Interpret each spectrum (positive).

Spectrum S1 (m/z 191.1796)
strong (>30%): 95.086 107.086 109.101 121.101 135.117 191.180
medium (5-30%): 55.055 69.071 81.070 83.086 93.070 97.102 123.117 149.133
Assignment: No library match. No confident formula. Low-mass fragments fit 149.133 C11H17+, 123.117 C9H15+, 109.101 C8H13+, 107.086 C8H11+, 97.102 C7H13+, 95.086 C7H11+, 93.070 C7H9+, 83.086 C6H11+, 81.070 C6H9+, 69.071 C5H9+, 55.055 C4H7+. tR 6.3 min.

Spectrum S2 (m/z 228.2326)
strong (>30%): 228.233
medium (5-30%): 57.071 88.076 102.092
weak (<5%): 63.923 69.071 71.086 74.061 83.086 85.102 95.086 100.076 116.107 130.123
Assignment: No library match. No confident formula. Low-mass fragments fit 130.123 C7H16NO+, 116.107 C6H14NO+, 102.092 C5H12NO+, 100.076 C5H10NO+, 88.076 C4H10NO+, 85.102 C6H13+, 83.086 C6H11+, 74.061 C3H8NO+, 71.086 C5H11+, 69.071 C5H9+, 57.071 C4H9+. tR 6.3 min.

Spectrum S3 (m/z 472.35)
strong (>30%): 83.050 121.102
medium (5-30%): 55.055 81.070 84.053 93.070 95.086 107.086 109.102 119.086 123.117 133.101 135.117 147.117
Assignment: Ion formula probably C30H47O4+. The selected precursor is its M+1 isotope peak. tR 6.3 min.

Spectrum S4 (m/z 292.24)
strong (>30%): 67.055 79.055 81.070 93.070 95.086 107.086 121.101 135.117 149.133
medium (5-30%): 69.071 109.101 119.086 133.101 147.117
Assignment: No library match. No confident formula. Low-mass fragments fit 149.133 C11H17+, 147.117 C11H15+, 119.086 C9H11+, 109.101 C8H13+, 107.086 C8H11+, 95.086 C7H11+, 93.070 C7H9+, 81.070 C6H9+, 79.055 C6H7+, 69.071 C5H9+, 67.055 C5H7+. tR 6.3 min.

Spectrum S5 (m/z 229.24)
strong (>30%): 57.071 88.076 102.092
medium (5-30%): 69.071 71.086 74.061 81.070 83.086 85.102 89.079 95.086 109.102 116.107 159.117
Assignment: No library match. No confident formula. tR 6.3 min.

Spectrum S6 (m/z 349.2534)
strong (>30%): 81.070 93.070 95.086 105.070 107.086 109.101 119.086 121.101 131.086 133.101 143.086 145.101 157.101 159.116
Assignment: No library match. No confident formula. Low-mass fragments fit 159.116 C12H15+, 157.101 C12H13+, 145.101 C11H13+, 143.086 C11H11+, 131.086 C10H11+, 119.086 C9H11+, 109.101 C8H13+, 107.086 C8H11+, 105.070 C8H9+, 95.086 C7H11+, 93.070 C7H9+, 81.070 C6H9+. tR 6.4 min.

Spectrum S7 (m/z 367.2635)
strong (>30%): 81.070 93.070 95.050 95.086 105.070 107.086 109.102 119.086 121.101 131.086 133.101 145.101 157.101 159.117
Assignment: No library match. No confident formula. Low-mass fragments fit 159.117 C12H15+, 157.101 C12H13+, 145.101 C11H13+, 131.086 C10H11+, 119.086 C9H11+, 109.102 C8H13+, 107.086 C8H11+, 105.070 C8H9+, 95.086 C7H11+, 95.050 C6H7O+, 93.070 C7H9+, 81.070 C6H9+. tR 6.4 min.

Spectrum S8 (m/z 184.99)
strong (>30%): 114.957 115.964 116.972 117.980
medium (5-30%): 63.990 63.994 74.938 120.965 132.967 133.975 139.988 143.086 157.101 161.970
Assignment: Reads as inorganic or metal-containing ion. tR 6.4 min.

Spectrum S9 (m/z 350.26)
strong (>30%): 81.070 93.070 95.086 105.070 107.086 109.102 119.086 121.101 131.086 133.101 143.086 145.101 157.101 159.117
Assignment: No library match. No confident formula. Low-mass fragments fit 159.117 C12H15+, 157.101 C12H13+, 145.101 C11H13+, 143.086 C11H11+, 131.086 C10H11+, 119.086 C9H11+, 109.102 C8H13+, 107.086 C8H11+, 105.070 C8H9+, 95.086 C7H11+, 93.070 C7H9+, 81.070 C6H9+. tR 6.4 min.

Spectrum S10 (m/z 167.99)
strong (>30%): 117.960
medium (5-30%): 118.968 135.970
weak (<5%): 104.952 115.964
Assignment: Reads as inorganic or metal-containing ion. tR 6.4 min.

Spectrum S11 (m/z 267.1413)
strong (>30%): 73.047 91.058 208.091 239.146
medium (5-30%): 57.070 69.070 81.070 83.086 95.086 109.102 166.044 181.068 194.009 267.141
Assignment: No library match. No confident formula. Low-mass fragments fit 109.102 C8H13+, 95.086 C7H11+, 83.086 C6H11+, 81.070 C6H9+, 69.070 C5H9+, 57.070 C4H9+. tR 6.4 min.

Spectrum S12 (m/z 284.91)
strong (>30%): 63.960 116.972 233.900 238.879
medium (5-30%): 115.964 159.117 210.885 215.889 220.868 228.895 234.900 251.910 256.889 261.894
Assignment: Reads as inorganic or metal-containing ion. tR 6.4 min.

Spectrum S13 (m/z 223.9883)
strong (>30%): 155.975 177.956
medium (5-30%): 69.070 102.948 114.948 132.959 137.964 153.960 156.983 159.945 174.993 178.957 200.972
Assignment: Reads as inorganic or metal-containing ion. tR 6.4 min.

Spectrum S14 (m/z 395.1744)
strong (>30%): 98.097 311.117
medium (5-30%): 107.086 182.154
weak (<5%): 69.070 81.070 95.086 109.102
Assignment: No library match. No confident formula. Low-mass fragments fit 107.086 C8H11+, 98.097 C6H12N+. tR 6.4 min.

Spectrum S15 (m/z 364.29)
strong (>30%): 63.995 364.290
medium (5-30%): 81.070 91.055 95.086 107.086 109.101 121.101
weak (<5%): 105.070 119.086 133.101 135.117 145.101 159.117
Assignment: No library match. No confident formula. Low-mass fragments fit 159.117 C12H15+, 145.101 C11H13+, 119.086 C9H11+, 109.101 C8H13+, 107.086 C8H11+, 105.070 C8H9+, 95.086 C7H11+, 91.055 C7H7+, 81.070 C6H9+. Possible markers: 91.055 (benzyl or tropylium). tR 6.4 min.

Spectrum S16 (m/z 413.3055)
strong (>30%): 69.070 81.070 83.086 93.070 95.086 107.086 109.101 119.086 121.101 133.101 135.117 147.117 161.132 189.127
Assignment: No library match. No confident formula. Low-mass fragments fit 161.132 C12H17+, 147.117 C11H15+, 119.086 C9H11+, 109.101 C8H13+, 107.086 C8H11+, 95.086 C7H11+, 93.070 C7H9+, 83.086 C6H11+, 81.070 C6H9+, 69.070 C5H9+. tR 6.5 min.

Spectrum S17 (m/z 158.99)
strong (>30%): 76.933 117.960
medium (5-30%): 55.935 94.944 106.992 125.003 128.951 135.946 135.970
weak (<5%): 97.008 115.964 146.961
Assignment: Reads as inorganic or metal-containing ion. tR 6.5 min.

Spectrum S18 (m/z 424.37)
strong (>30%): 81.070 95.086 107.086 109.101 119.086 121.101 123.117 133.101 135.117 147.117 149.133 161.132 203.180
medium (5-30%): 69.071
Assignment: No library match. No confident formula. Low-mass fragments fit 161.132 C12H17+, 149.133 C11H17+, 147.117 C11H15+, 123.117 C9H15+, 119.086 C9H11+, 109.101 C8H13+, 107.086 C8H11+, 95.086 C7H11+, 81.070 C6H9+, 69.071 C5H9+. tR 6.5 min.

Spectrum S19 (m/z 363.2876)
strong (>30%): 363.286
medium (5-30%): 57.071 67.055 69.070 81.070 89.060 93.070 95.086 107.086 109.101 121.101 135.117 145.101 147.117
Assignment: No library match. No confident formula. Low-mass fragments fit 147.117 C11H15+, 145.101 C11H13+, 109.101 C8H13+, 107.086 C8H11+, 95.086 C7H11+, 93.070 C7H9+, 89.060 C4H9O2+, 81.070 C6H9+, 69.070 C5H9+, 67.055 C5H7+, 57.071 C4H9+. Possible markers: 89.060 (polyethylene glycol unit). tR 6.5 min.

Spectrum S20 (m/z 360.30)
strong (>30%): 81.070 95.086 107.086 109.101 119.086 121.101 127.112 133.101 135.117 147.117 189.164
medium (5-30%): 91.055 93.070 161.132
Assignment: The ion is C24H39O2+. The selected precursor is its M+1 isotope peak. tR 6.5 min.

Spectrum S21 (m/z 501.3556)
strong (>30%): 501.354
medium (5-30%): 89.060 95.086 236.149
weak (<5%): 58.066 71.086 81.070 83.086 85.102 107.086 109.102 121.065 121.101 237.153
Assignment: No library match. No confident formula. Low-mass fragments fit 109.102 C8H13+, 107.086 C8H11+, 95.086 C7H11+, 89.060 C4H9O2+, 85.102 C6H13+, 83.086 C6H11+, 81.070 C6H9+, 71.086 C5H11+, 58.066 C3H8N+. Possible markers: 89.060 (polyethylene glycol unit). tR 6.5 min.

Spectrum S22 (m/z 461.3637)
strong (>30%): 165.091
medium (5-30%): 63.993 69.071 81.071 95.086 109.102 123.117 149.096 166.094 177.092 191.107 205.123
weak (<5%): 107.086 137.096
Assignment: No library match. No confident formula. Low-mass fragments fit 123.117 C9H15+, 109.102 C8H13+, 95.086 C7H11+, 81.071 C6H9+, 69.071 C5H9+. tR 6.5 min.

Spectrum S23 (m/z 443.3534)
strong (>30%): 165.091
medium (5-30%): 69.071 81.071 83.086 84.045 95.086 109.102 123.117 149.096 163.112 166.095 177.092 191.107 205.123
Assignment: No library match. No confident formula. Low-mass fragments fit 123.117 C9H15+, 109.102 C8H13+, 95.086 C7H11+, 84.045 C4H6NO+, 83.086 C6H11+, 81.071 C6H9+, 69.071 C5H9+. tR 6.5 min.

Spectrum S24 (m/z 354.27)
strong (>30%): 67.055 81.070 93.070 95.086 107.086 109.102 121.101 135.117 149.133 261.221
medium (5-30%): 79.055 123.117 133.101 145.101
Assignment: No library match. No confident formula. Low-mass fragments fit 149.133 C11H17+, 145.101 C11H13+, 123.117 C9H15+, 109.102 C8H13+, 107.086 C8H11+, 95.086 C7H11+, 93.070 C7H9+, 81.070 C6H9+, 79.055 C6H7+, 67.055 C5H7+. tR 6.5 min.

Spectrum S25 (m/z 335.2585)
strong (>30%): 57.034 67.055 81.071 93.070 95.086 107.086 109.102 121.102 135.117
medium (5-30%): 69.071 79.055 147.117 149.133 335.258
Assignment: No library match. No confident formula. Low-mass fragments fit 149.133 C11H17+, 147.117 C11H15+, 109.102 C8H13+, 107.086 C8H11+, 95.086 C7H11+, 93.070 C7H9+, 81.071 C6H9+, 79.055 C6H7+, 69.071 C5H9+, 67.055 C5H7+, 57.034 C3H5O+. tR 6.5 min.

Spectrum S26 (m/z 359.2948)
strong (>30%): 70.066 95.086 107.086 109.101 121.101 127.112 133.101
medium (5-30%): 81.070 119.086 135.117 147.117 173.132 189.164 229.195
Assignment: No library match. No confident formula. Low-mass fragments fit 173.132 C13H17+, 147.117 C11H15+, 119.086 C9H11+, 109.101 C8H13+, 107.086 C8H11+, 95.086 C7H11+, 81.070 C6H9+, 70.066 C4H8N+. Possible markers: 70.066 (proline immonium). tR 6.6 min.

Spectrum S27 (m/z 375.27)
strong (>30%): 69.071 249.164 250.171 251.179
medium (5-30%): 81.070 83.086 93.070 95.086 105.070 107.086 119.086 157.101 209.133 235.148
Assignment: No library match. No confident formula. Low-mass fragments fit 157.101 C12H13+, 119.086 C9H11+, 107.086 C8H11+, 105.070 C8H9+, 95.086 C7H11+, 93.070 C7H9+, 83.086 C6H11+, 81.070 C6H9+, 69.071 C5H9+. tR 6.6 min.

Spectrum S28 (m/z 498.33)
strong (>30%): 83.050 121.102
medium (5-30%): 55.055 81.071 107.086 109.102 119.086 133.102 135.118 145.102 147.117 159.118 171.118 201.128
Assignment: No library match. No confident formula. Low-mass fragments fit 171.118 C13H15+, 159.118 C12H15+, 147.117 C11H15+, 145.102 C11H13+, 119.086 C9H11+, 109.102 C8H13+, 107.086 C8H11+, 83.050 C5H7O+, 81.071 C6H9+, 55.055 C4H7+. tR 6.6 min.

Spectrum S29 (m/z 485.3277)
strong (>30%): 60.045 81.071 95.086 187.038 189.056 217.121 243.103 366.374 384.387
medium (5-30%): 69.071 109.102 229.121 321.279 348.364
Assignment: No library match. No confident formula. Low-mass fragments fit 109.102 C8H13+, 95.086 C7H11+, 81.071 C6H9+, 69.071 C5H9+, 60.045 C2H6NO+. tR 6.6 min.

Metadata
Organism or sample type: Euphorbiaceae
Mass spectrometer: Q-Exactive Plus
Study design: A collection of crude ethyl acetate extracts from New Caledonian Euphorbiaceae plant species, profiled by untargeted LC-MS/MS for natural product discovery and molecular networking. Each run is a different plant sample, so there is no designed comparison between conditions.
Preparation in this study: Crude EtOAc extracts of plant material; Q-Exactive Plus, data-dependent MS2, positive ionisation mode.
Sample: setting: New Caledonia; extract: ethyl acetate; method: Q-Exactive Plus, ddMS2, positive mode; material: plant crude extract
Data set: New Caledonian Euphorbiaceae part1
Tags: euphorbiaceae, new-caledonia
Repository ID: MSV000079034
